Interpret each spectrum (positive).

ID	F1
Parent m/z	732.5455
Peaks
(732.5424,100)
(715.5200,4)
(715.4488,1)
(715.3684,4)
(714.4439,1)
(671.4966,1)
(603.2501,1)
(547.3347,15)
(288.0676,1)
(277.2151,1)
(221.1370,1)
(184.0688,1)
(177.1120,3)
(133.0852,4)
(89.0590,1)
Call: Likely formula C36H74O13 ([M+NH4]+, ion C36H78NO13+). Likely class: Organooxygen compounds. Retention 1.5 min.
Peaks: 89.0590 C4H9O2+; 133.0852 C6H13O3+; 177.1120 C8H17O4+; 221.1370 C10H21O5+; 277.2151 C18H29O2+; 547.3347 C24H51O13+; 715.5200 C36H75O13+; 732.5424 C36H78NO13+ (precursor)
Possible structures for C36H74O13 [M+NH4]+ (probability): CCCCCCCCCCCCOCCOCCOCCOCCOCCOCCOCCOCCOCCOCCOCCOCCO (35%); CCCCCCCCCCC(C)OCCOCCOCCOCCOCCOCCOCCOCCOCCOCCOCCOCCO (in silico) (4%); none of these (61%)

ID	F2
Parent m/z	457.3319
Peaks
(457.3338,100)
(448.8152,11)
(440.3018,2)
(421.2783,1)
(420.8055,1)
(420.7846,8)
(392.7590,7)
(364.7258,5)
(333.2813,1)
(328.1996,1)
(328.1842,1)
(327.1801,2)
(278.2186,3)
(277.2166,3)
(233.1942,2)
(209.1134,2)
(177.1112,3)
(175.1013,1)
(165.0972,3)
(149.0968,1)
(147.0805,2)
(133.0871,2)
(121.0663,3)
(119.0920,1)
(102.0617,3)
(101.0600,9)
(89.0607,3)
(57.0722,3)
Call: Low-mass fragments fit 149.0968 C10H13O+, 89.0607 C4H9O2+. Formula: undetermined. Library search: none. Retention 1.9 min.

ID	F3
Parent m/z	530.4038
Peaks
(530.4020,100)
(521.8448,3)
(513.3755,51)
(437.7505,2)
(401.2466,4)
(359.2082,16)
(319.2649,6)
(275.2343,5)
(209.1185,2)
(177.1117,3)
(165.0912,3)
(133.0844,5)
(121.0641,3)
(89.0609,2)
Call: Best ion formula, uncertain: C29H56NO7+. This spectrum alone may not be enough to confirm it. Retention 1.8 min.
Peaks: 121.0641 C8H9O+; 165.0912 C10H13O2+; 359.2082 C18H31O7+; 513.3755 C29H53O7+; 530.4020 C29H56NO7+ (precursor)

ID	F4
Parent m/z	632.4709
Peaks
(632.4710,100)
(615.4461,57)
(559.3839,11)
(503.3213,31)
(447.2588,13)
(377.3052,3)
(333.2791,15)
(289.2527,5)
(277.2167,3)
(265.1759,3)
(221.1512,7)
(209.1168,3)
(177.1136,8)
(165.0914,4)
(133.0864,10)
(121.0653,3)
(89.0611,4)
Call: Best ion formula, uncertain: C34H66NO9+. Retention 2.0 min.
Peaks: 121.0653 C8H9O+; 165.0914 C10H13O2+; 209.1168 C12H17O3+; 277.2167 C18H29O2+; 289.2527 C20H33O+; 333.2791 C22H37O2+; 447.2588 C22H39O9+; 503.3213 C26H47O9+; 559.3839 C30H55O9+; 615.4461 C34H63O9+; 632.4710 C34H66NO9+ (precursor)
Possible structures for C34H62O9 [M+NH4]+ (probability): CC(C)(C)CC(C)(C)c1ccc(OCCOCCOCCOCCOCCOCCOCCOCCO)c(C(C)(C)C)c1 (in silico) (10%); CC(C)(C)c1ccc(OCCOCCOCCOCCOCCOCCOCCOCCO)c(C(C)(C)C)c1C(C)(C)C (7%); CC(C)(C)c1cc(C(C)(C)C)c(OCCOCCOCCOCCOCCOCCOCCOCCO)c(C(C)(C)C)c1 (in silico) (3%); none of these (80%)

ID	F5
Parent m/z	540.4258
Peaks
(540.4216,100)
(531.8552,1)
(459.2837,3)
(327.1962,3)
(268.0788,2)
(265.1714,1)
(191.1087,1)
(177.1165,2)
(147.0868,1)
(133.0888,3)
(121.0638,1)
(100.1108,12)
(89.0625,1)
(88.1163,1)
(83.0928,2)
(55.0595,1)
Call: Best ion formula, uncertain: C31H58NO6+. This spectrum alone may not be enough to confirm it. Retention 1.6 min.

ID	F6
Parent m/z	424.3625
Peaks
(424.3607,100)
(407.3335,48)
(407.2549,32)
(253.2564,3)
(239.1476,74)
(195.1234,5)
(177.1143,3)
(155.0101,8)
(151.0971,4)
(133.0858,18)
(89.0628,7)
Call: [M+NH4]+ of C22H46O6; a weak lead is Laureth-5, CCCCCCCCCCCCOCCOCCOCCOCCOCCO or something close to it. Retention 1.7 min.
Peaks: 151.0971 C6H15O4+; 195.1234 C8H19O5+; 239.1476 C10H23O6+; 407.3335 C22H47O6+; 424.3607 C22H50NO6+ (precursor)
Possible structures for C22H46O6 [M+NH4]+ (probability): Laureth-5, CCCCCCCCCCCCOCCOCCOCCOCCOCCO (57%); CCCCCCCCCCC(C)OCCOCCOCCOCCOCCO (4%); none of these (39%)

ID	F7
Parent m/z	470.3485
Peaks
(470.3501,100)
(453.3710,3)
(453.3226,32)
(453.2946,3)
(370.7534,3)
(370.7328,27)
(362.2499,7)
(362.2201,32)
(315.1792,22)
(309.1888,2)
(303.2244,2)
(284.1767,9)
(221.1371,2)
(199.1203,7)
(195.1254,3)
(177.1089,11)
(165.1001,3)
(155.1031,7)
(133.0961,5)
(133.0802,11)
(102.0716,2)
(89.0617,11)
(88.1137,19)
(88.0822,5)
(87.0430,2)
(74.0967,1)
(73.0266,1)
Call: Mass differences fit NH3 to 453.3226. Low-mass fragments fit 133.0961 C5H13N2O2+, 87.0430 C4H7O2+. Formula: undetermined. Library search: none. Retention 1.6 min.

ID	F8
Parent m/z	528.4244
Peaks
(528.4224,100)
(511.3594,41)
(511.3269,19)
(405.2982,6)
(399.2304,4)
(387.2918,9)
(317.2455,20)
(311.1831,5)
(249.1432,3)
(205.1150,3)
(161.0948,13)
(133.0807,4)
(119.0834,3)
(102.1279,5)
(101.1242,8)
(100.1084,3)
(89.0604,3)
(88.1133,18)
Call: Low-mass fragments fit 102.1279 C6H16N+, 89.0604 C4H9O2+. Formula: undetermined. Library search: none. Retention 1.6 min.

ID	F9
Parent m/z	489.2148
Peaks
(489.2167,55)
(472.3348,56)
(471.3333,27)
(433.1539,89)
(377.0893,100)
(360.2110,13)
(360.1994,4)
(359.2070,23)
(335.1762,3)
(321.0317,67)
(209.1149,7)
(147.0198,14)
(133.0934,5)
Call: Best ion formula, uncertain: C23H39O7P2+. Another ion of the same compound would help confirm this. Retention 2.1 min.
Peaks: 147.0198 C5H8O3P+; 377.0893 C15H23O7P2+; 433.1539 C19H31O7P2+; 489.2167 C23H39O7P2+ (precursor)

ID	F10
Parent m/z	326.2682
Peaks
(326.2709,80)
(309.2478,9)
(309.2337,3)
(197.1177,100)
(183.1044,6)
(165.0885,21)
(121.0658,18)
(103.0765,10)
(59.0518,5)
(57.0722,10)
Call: Formula candidates: C19H36NO3+ (39% of fragment height). Top candidate: [M+H]+ of C19H35NO3. Under C19H36NO3+: peaks explained: 197.1177 C11H17O3+, 121.0658 C8H9O+. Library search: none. Retention 1.7 min.

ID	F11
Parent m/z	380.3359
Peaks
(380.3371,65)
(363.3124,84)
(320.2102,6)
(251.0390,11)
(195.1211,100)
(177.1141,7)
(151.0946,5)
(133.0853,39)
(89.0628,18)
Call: Likely 3,6,9,12-Tetraoxatetracosan-1-ol, CCCCCCCCCCCCOCCOCCOCCOCCO or a close isomer (C20H42O5, [M+NH4]+). Retention 1.8 min.
Peaks: 195.1211 C8H19O5+; 363.3124 C20H43O5+; 380.3371 C20H46NO5+ (precursor)
Possible structures for C20H42O5 [M+NH4]+ (probability): 3,6,9,12-Tetraoxatetracosan-1-ol, CCCCCCCCCCCCOCCOCCOCCOCCO (79%); 2-[2-[2-[2-(3-methylundecoxy)ethoxy]ethoxy]ethoxy]ethanol, CCCCCCCCC(C)CCOCCOCCOCCOCCO (4%); none of these (17%)

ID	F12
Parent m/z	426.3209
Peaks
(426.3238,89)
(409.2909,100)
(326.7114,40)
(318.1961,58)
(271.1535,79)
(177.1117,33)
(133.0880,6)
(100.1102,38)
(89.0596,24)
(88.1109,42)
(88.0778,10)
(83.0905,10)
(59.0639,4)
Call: Best ion formula, uncertain: C24H44NO5+. This spectrum alone may not be enough to confirm it. Retention 1.5 min.

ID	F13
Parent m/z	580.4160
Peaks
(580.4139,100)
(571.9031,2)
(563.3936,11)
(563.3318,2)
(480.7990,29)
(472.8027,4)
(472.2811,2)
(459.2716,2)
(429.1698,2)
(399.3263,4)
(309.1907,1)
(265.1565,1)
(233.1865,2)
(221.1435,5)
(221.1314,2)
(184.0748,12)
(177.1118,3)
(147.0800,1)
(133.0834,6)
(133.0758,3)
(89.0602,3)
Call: Mass differences fit NH3 to 563.3936. Low-mass fragments fit 133.0758 C8H9N2+, 89.0602 C4H9O2+. Formula: undetermined. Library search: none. Retention 1.6 min.

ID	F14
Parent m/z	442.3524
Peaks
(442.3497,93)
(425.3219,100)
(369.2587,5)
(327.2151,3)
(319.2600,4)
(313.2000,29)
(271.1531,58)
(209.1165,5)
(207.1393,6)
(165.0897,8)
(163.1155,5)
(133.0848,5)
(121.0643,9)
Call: Likely formula C25H44O5 ([M+NH4]+, ion C25H48NO5+). Retention 2.0 min.

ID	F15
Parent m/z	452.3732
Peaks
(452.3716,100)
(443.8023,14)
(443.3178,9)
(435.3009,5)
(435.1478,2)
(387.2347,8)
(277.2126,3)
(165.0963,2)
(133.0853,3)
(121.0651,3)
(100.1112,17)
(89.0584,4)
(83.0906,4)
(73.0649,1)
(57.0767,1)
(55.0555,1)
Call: Low-mass fragments fit 100.1112 C6H14N+, 89.0584 C4H9O2+. Formula: undetermined. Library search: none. Retention 1.6 min.

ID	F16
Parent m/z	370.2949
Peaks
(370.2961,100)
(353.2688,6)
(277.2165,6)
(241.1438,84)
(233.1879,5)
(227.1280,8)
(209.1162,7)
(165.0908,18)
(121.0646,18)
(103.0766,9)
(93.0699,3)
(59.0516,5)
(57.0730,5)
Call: [M+NH4]+ of C21H36O4, probably COCCOCCOCCOc1ccc(C(C)(C)CC(C)(C)C)cc1. Retention 1.7 min.
Peaks: 121.0646 C8H9O+; 165.0908 C10H13O2+; 227.1280 C12H19O4+; 241.1438 C13H21O4+; 277.2165 C18H29O2+; 353.2688 C21H37O4+; 370.2961 C21H40NO4+ (precursor)
Possible structures for C21H36O4 [M+NH4]+ (probability): COCCOCCOCCOc1ccc(C(C)(C)CC(C)(C)C)cc1 (75%); none of these (25%)

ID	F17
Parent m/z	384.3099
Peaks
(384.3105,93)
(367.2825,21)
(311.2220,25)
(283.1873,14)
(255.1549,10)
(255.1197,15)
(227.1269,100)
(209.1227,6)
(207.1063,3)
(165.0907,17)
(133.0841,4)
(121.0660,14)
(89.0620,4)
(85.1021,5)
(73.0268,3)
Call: Likely formula C22H38O4 ([M+NH4]+, ion C22H42NO4+). Retention 1.8 min.
Peaks: 85.1021 C6H13+; 165.0907 C10H13O2+; 227.1269 C12H19O4+; 311.2220 C18H31O4+; 367.2825 C22H39O4+; 384.3105 C22H42NO4+ (precursor)

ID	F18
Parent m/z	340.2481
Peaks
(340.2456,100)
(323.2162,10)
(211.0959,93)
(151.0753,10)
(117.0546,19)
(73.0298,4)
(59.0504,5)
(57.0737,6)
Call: Best ion formula, uncertain: C19H34NO4+. Retention 1.6 min.
Peaks: 117.0546 C5H9O3+; 151.0753 C9H11O2+; 211.0959 C11H15O4+; 340.2456 C19H34NO4+ (precursor)

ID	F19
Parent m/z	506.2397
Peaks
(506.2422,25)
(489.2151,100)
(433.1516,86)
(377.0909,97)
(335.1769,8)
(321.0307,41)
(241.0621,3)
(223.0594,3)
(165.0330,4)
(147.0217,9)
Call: Likely formula C23H38O7P2 ([M+NH4]+, ion C23H42NO7P2+). Retention 2.1 min.
Peaks: 321.0307 C11H15O7P2+; 335.1769 C19H28O3P+; 377.0909 C15H23O7P2+; 433.1516 C19H31O7P2+; 489.2151 C23H39O7P2+; 506.2422 C23H42NO7P2+ (precursor)
Possible structures for C23H38O7P2 [M+NH4]+ (probability): CC(C)(C)c1cc(C(C)(C)C)c(OP2OCC3(CO2)COP(=O)(O)OC3)c(C(C)(C)C)c1 (in silico) (18%); none of these (82%)

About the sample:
Source: Rattus norvegicus
Study design: Rats selectively bred for low (LCR) or high (HCR) running capacity were sampled at rest or after 10 minutes of exercise. Mitochondria isolated from gastrocnemius muscle were profiled by lipidomics-style LC-MS. The design compares exercise versus rest and the two lines.
This injection: strain: high capacity runner (HCR); treatment: 10 minutes exercise; method: positive mode; material: isolated skeletal muscle mitochondria (gastrocnemius)
Data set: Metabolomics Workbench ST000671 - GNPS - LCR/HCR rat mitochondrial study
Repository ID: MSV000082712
